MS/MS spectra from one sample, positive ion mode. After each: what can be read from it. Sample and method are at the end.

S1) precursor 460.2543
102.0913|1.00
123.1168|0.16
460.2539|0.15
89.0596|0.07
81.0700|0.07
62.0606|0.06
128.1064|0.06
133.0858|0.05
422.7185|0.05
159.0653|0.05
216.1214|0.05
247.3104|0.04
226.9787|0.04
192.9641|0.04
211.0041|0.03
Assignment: Ranked ion formulas (unconfirmed): C22H38NO9+, score 0.79. Assuming C22H38NO9+: main product ions: 159.0653 C7H11O4+, 123.1168 C9H15+, 89.0596 C4H9O2+, 81.0700 C6H9+. Eluted at 3.1 min.

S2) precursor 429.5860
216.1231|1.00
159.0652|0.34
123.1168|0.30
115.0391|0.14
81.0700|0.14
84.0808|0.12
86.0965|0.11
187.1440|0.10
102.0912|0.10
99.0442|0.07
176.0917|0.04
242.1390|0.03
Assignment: Low-mass fragments fit 159.0652 C7H11O4+, 123.1168 C9H15+, 115.0391 C5H7O3+, 102.0912 C5H12NO+, 99.0442 C5H7O2+, 86.0965 C5H12N+, 84.0808 C5H10N+, 81.0700 C6H9+. Eluted at 3.1 min.

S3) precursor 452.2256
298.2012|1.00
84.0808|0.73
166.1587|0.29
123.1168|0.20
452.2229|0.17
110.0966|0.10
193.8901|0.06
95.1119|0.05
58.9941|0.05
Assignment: Tentatively COC(=O)CCC(=O)OCCN1C(C)(C)CC(OC(=O)CCC(=O)OC)CC1(C)C (C21H35NO8, [M+Na]+). (p = 0.52). Eluted at 3.2 min.
Peaks:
m/z 452.2229 C21H35NNaO8+ (precursor)
m/z 298.2012 C16H28NO4+
m/z 166.1587 C11H20N+
m/z 123.1168 C9H15+
m/z 110.0966 C7H12N+
m/z 84.0808 C5H10N+
Candidates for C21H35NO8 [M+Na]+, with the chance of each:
COC(=O)CCC(=O)OCCN1C(C)(C)CC(OC(=O)CCC(=O)OC)CC1(C)C (0.52)
something else (0.48)

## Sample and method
Source given for the study: environmental samples
Instrument: Q Exactive
Method: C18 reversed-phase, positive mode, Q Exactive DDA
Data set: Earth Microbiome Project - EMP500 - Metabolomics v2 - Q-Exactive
